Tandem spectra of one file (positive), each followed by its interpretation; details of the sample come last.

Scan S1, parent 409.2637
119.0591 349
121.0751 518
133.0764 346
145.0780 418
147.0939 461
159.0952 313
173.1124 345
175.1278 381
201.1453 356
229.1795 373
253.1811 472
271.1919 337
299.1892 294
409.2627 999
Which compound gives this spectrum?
Low-mass fragments fit 133.0764 C8H9N2+. No formula scored well. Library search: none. Retention 3.6 min.

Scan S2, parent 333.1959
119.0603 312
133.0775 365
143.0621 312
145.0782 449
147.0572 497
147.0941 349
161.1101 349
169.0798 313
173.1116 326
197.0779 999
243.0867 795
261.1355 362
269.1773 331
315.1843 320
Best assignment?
Neutral losses: H2O to 315.1843. Low-mass fragments fit 119.0603 C7H7N2+. No formula scored well. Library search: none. Retention 3.4 min.

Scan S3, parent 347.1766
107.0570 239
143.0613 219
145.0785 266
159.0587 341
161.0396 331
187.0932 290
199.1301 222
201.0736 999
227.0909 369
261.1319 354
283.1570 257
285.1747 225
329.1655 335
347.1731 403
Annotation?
Neutral losses: H2O to 329.1655. No formula scored well. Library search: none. Retention 3.6 min.

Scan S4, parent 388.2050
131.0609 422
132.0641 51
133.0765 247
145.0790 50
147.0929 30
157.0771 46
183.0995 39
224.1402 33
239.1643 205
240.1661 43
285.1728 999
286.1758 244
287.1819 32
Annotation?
Low-mass fragments fit 133.0765 C8H9N2+, 131.0609 C8H7N2+. Candidate ion formulas, none certain: C21H30N3O2S+ 0.15. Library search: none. Retention 4.0 min.

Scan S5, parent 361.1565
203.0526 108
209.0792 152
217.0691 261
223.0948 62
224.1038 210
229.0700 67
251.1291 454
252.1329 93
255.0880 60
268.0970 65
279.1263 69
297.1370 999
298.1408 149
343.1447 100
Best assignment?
C19H22FN2O4+; most likely C19H21FN2O4 as [M+H]+. No structure assigned. This scan alone may not settle the call. (p = 0.80). Retention 3.2 min.
Assigned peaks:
- 224.1038 = C12H16O4+•
- 297.1370 = C15H20FNO4+•
- 343.1447 = C19H20FN2O3+
Structure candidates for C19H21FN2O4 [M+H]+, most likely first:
- nadifloxacin, CC1CCc2c(N3CCC(O)CC3)c(F)cc3c(=O)c(C(=O)O)cn1c23 (0.25)
- CC1C(=O)Cc2c(N3CCC(O)CC3)c(F)cc3c2N1C=CC3C(=O)O (0.05)
- none of these (0.70)

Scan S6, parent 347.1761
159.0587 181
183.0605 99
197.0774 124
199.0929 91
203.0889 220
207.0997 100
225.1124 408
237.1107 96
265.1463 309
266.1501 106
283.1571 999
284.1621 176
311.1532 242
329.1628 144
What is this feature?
Ion formula probably C22H23N2O2+. Another ion of the same compound would help confirm this. Retention 3.2 min.

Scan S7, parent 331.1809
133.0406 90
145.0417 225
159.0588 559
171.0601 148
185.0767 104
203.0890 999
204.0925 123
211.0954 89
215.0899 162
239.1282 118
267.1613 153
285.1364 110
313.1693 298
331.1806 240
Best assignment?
Neutral losses: H2O to 313.1693. Candidate ion formulas, none certain: C14H27N4O3S+ 0.45. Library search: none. Retention 4.0 min.

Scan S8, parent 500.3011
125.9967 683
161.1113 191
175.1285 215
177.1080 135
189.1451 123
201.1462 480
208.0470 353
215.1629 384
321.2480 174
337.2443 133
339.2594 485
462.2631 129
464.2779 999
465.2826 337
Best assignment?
Neutral losses: 2 H2O to 464.2779. No formula scored well. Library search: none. Retention 3.9 min.

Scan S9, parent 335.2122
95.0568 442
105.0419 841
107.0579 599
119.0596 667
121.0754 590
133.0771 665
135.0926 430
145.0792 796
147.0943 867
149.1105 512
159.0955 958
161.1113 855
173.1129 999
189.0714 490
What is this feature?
No formula scored well. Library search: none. Retention 3.8 min.

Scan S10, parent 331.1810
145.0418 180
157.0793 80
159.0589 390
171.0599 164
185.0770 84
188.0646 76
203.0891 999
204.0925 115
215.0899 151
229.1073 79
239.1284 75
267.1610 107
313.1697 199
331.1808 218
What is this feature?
Neutral losses: H2O to 313.1697. Candidate ion formulas, none certain: C14H27N4O3S+ 0.44. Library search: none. Retention 4.0 min.

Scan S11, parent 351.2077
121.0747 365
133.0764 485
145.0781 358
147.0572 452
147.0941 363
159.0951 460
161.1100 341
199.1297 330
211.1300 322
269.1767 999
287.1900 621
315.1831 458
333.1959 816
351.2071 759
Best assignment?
Neutral losses: H2O to 333.1959, CH2O2 + H2O to 287.1900. Low-mass fragments fit 133.0764 C8H9N2+. No formula scored well. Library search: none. Retention 3.7 min.

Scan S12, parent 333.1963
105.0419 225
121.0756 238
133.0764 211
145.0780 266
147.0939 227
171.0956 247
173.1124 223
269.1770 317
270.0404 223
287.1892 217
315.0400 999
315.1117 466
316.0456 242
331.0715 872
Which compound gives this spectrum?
Neutral losses: CH2O2 to 287.1892. Low-mass fragments fit 133.0764 C8H9N2+, 121.0756 C7H9N2+. No formula scored well. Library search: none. Retention 3.7 min.

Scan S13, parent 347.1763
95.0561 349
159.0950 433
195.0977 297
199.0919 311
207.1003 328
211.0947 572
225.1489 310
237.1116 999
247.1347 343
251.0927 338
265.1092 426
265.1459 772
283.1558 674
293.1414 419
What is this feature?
Ion formula probably C22H23N2O2+. Another ion of the same compound would help confirm this. Much of the strong signal is not assigned to this ion. Retention 3.3 min.

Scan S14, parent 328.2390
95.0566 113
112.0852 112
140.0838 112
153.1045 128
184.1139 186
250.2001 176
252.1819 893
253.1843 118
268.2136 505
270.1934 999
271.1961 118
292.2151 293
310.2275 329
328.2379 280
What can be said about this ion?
Neutral losses: H2O to 310.2275. No formula scored well. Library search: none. Retention 3.2 min.

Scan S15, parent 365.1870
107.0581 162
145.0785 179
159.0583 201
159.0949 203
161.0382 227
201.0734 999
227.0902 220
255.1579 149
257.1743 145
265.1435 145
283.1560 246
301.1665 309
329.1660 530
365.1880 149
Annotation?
Ion formula probably C22H25N2O3+. This scan alone may not settle the call. Much of the strong signal is not assigned to this ion. Retention 3.6 min.

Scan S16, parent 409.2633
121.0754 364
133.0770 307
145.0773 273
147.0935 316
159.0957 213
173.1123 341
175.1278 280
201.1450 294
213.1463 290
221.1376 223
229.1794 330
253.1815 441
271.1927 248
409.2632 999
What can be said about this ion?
No formula scored well. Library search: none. Retention 3.6 min.

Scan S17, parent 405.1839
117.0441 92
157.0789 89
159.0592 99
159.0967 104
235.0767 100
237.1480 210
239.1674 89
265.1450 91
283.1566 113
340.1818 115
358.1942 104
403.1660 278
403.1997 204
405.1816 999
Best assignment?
No formula scored well. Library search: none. Retention 3.5 min.

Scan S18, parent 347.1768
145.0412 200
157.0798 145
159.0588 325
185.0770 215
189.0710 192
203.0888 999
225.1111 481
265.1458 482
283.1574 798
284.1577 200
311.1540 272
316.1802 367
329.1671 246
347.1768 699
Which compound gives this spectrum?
Neutral losses: 2 H2O to 311.1540. No formula scored well. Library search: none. Retention 3.2 min.

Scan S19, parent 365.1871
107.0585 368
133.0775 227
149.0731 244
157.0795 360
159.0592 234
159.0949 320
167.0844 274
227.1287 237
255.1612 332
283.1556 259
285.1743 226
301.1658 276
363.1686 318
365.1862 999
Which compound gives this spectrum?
The ion is C22H25N2O3+. This scan alone may not settle the call. Retention 3.2 min.

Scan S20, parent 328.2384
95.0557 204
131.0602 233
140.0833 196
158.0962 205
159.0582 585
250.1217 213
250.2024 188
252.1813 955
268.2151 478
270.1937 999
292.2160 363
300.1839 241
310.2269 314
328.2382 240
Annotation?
Neutral losses: H2O to 310.2269, 2 H2O to 292.2160. Low-mass fragments fit 158.0962 C11H12N+, 131.0602 C8H7N2+. No formula scored well. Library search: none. Retention 3.2 min.

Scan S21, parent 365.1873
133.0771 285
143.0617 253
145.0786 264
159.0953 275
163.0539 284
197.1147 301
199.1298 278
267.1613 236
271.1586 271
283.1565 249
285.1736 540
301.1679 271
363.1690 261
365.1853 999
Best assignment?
Ion formula probably C22H25N2O3+. This scan alone may not settle the call. Retention 3.3 min.

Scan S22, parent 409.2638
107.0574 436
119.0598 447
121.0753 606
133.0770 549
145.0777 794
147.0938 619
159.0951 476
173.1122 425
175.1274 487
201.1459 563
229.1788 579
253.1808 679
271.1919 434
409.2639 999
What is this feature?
No formula scored well. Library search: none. Retention 3.6 min.

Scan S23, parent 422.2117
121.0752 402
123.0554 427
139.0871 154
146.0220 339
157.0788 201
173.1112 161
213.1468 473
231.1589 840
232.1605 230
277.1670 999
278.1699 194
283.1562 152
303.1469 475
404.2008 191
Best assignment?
Neutral losses: H2O to 404.2008. Low-mass fragments fit 139.0871 C7H11N2O+, 123.0554 C6H7N2O+. Candidate ion formulas, none certain: C21H32N3O4S+ 0.35. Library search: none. Retention 3.4 min.

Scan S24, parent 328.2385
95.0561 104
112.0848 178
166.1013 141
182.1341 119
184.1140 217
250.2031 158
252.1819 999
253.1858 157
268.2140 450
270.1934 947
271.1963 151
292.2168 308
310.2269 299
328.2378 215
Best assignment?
Neutral losses: H2O to 310.2269, 2 H2O to 292.2168. No formula scored well. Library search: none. Retention 3.2 min.

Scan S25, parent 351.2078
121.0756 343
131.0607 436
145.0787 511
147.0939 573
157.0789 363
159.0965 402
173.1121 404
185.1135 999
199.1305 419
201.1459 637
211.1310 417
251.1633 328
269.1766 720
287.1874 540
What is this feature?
Low-mass fragments fit 131.0607 C8H7N2+, 121.0756 C7H9N2+. No formula scored well. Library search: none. Retention 3.7 min.

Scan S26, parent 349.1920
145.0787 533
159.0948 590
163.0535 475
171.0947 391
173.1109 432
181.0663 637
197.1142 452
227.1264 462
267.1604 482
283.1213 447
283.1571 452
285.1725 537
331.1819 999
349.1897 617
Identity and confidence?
Ion formula probably C22H25N2O2+. Another ion of the same compound would help confirm this. Much of the strong signal is not assigned to this ion. Retention 3.4 min.

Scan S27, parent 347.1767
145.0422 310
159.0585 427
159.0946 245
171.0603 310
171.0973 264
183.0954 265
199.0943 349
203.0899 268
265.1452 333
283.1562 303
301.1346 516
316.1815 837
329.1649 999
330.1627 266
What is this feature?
Ion formula probably C22H23N2O2+. Another ion of the same compound would help confirm this. Much of the strong signal is not assigned to this ion. Retention 3.3 min.

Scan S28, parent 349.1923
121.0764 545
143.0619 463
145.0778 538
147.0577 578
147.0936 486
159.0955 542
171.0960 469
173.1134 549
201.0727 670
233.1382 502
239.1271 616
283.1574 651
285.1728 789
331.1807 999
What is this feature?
Ion formula probably C22H25N2O2+. Another ion of the same compound would help confirm this. Much of the strong signal is not assigned to this ion. Retention 3.4 min.

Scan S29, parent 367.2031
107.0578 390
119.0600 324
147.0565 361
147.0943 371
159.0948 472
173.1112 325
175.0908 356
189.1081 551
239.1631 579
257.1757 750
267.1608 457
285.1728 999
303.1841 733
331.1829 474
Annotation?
Ion formula probably C22H27N2O3+. Retention 3.5 min.

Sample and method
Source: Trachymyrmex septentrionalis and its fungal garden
Acquired on: impact HD
Latitude and longitude as deposited: 39.71 N, 74.66 W
Chamber: bottom
Extract: dichloromethane:methanol 2:1
Material: fungus garden
Data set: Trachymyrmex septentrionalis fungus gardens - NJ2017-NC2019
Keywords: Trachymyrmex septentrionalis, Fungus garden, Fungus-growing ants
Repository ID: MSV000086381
